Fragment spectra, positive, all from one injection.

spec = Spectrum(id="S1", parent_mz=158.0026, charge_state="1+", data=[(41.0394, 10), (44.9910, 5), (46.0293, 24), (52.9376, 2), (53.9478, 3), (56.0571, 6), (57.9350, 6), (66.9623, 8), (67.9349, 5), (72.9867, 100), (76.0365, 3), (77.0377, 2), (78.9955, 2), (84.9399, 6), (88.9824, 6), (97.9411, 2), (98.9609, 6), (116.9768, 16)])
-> Likely inorganic or metal-containing ion. Confidence 0.80.

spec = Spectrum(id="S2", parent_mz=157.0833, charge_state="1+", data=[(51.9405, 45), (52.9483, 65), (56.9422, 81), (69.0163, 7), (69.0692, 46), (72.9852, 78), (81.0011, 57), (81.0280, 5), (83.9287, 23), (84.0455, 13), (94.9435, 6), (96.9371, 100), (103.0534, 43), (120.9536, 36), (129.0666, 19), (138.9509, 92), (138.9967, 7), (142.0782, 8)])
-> No confident formula. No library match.

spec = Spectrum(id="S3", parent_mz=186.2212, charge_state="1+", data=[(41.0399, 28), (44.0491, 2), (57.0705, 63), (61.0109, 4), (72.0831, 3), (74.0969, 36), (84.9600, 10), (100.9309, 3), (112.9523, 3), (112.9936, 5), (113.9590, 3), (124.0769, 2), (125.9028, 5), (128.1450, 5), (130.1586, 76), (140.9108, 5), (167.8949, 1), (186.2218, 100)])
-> Mass differences fit C4H8 to 130.1586. Best ion formula, uncertain: C12H28N+. This spectrum alone may not be enough to confirm it. Confidence 0.84.

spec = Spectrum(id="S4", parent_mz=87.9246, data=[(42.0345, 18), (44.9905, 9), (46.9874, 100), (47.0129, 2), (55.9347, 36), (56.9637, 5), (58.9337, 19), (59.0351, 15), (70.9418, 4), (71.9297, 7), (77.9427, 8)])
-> Likely inorganic or metal-containing ion. Confidence 0.80.

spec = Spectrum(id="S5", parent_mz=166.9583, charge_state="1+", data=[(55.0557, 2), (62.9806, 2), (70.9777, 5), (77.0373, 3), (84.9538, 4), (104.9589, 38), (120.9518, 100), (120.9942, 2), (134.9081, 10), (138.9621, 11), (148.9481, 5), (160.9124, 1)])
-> Likely inorganic or metal-containing ion. Confidence 0.80.

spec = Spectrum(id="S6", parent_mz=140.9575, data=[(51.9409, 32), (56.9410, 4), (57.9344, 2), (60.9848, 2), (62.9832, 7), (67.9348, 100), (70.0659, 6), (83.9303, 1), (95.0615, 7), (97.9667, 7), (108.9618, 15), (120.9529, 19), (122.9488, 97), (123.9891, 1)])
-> Likely inorganic or metal-containing ion. Confidence 0.80.

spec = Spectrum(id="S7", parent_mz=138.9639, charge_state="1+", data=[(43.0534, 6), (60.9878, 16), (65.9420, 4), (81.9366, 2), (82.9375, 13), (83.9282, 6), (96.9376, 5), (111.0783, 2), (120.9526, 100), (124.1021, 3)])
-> Likely inorganic or metal-containing ion. Confidence 0.80.

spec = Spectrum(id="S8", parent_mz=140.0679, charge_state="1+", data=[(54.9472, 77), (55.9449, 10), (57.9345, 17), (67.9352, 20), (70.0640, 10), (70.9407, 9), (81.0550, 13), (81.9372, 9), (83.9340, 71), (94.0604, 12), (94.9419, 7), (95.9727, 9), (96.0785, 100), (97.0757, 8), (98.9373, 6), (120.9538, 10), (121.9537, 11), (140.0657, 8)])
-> Mass differences fit CO2 to 96.0785. Best ion formula, uncertain: C5H11NNaO2+. This spectrum alone may not be enough to confirm it. Much of the strong signal is not assigned to this ion.

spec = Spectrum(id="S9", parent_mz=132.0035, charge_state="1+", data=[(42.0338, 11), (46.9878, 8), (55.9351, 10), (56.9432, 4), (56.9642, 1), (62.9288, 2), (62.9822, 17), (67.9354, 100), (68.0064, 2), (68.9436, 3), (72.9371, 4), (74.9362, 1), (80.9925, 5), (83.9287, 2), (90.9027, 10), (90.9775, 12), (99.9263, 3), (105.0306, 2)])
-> Likely inorganic or metal-containing ion. Confidence 0.80.

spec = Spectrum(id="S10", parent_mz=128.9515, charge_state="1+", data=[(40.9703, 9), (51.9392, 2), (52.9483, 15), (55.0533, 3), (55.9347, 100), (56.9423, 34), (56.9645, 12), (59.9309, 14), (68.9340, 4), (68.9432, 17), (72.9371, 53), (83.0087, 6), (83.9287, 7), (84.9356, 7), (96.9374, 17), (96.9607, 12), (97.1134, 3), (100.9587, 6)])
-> Likely inorganic or metal-containing ion. Confidence 0.80.

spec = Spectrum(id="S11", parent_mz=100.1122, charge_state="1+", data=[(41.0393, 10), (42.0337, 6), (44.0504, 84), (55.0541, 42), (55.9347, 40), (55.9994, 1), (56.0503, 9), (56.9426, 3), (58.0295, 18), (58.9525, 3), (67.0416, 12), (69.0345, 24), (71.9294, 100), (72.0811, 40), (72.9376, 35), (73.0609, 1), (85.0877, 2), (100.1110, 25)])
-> Mass differences fit C2H4 to 72.0811, C2H7N to 55.0541, C4H8 to 44.0504. Likely formula C6H13N ([M+H]+, ion C6H14N+).

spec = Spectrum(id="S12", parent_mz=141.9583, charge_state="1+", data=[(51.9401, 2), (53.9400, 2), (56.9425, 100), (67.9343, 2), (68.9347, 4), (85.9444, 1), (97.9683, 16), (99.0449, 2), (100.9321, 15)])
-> Likely inorganic or metal-containing ion. Confidence 0.80.

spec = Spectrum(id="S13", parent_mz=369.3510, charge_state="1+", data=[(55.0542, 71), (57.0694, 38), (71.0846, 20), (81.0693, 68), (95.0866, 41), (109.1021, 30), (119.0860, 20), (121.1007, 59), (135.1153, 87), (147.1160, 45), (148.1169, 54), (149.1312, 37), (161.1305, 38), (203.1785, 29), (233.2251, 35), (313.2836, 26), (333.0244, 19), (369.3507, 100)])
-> Composition C27H45+; not identified further.

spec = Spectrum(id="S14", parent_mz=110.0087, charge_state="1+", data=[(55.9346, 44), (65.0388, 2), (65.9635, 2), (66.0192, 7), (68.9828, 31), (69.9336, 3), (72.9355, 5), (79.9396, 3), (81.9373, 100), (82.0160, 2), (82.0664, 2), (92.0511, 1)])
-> Likely inorganic or metal-containing ion. Confidence 0.80.

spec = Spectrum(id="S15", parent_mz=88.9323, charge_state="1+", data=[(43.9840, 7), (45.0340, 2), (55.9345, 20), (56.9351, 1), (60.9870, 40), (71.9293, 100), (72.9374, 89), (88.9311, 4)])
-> Likely inorganic or metal-containing ion. Confidence 0.80.

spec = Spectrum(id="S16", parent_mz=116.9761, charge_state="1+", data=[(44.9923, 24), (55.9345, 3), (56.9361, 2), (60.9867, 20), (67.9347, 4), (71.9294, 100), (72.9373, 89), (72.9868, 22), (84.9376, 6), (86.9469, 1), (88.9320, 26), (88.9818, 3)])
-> Likely inorganic or metal-containing ion. Confidence 0.80.

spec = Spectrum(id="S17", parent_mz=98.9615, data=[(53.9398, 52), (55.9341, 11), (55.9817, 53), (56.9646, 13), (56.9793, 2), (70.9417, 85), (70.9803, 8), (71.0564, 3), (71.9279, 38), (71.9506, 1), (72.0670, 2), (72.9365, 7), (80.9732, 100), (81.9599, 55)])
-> Likely inorganic or metal-containing ion. Confidence 0.80.

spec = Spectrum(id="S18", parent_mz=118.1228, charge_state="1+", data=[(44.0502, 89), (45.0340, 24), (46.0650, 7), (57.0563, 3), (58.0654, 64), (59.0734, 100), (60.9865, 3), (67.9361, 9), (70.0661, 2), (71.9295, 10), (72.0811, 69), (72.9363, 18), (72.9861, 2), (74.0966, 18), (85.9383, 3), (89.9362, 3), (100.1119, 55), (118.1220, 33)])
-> Mass differences fit H2O to 100.1119, C2H6O to 72.0811. Likely N,N-Diethylethanolamine, CCN(CC)CCO (C6H15NO, [M+H]+). Confidence 0.79.
Candidates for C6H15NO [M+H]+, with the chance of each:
N,N-Diethylethanolamine, CCN(CC)CCO: 0.79
not listed: 0.21

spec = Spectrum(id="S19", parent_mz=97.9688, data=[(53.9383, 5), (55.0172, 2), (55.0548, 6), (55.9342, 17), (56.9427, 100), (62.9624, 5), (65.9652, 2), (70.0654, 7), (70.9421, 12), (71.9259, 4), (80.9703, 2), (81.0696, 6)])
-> Likely inorganic or metal-containing ion. Confidence 0.80.

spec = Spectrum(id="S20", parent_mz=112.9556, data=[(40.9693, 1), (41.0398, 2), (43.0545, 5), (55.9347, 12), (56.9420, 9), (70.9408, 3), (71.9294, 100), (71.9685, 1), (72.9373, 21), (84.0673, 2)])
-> Likely inorganic or metal-containing ion. Confidence 0.80.

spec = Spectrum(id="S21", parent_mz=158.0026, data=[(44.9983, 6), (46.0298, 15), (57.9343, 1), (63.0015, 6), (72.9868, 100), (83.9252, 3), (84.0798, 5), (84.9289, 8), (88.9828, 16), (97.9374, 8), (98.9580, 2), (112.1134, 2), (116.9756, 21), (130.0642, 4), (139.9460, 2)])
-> Likely inorganic or metal-containing ion. Confidence 0.80.

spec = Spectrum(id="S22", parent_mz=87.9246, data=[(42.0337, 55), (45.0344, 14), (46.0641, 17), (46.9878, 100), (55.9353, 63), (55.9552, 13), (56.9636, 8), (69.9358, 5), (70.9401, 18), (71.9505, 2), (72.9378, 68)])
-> Likely inorganic or metal-containing ion. Confidence 0.80.

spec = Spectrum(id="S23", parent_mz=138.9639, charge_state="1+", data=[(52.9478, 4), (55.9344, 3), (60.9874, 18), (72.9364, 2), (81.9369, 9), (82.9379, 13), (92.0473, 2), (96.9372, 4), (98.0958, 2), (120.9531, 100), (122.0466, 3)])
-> Likely inorganic or metal-containing ion. Confidence 0.80.

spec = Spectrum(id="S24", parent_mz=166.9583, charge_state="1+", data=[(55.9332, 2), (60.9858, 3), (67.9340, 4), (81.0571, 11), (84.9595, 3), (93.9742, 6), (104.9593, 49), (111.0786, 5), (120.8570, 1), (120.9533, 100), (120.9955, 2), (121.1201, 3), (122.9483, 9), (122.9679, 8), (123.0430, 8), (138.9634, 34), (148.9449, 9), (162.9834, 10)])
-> Likely inorganic or metal-containing ion. Confidence 0.80.

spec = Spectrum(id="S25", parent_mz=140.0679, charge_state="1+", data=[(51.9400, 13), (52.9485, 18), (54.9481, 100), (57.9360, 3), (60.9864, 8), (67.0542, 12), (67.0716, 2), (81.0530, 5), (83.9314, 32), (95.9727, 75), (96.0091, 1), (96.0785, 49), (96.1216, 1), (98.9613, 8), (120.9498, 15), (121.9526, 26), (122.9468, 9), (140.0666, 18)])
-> Mass differences fit CO2 to 96.0785. No confident formula. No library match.

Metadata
Source: Homo sapiens
Acquired on: 6545 Q-TOF LC/MS
Project: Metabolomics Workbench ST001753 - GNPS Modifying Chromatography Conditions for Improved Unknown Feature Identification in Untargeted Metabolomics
